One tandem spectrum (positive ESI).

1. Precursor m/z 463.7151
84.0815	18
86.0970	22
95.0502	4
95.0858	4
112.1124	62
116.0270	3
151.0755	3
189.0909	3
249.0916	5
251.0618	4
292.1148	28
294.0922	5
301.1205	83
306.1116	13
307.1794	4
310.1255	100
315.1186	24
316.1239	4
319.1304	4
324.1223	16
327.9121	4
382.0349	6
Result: Low-mass fragments fit 112.1124 C7H14N+, 86.0970 C5H12N+, 84.0815 C5H10N+. Often a marker: 86.0970 (leucine or isoleucine immonium), 84.0815 (lysine or pipecolate immonium); isomers are possible. No confident formula. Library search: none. RT 5.3 min.

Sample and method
Mass spectrometer: Q Exactive
Preparation in this study: 137 standards mixed equimolar at 10 uM, serial 1:10 dilutions to 100 pM; analysed on a Q Exactive, injected in triplicate on different days.
Method: Q Exactive
Dose: 1 uM
Material: mixture of 137 standard compounds
Run type: standard
Data set: 137 Standarts QE No Background
Accession: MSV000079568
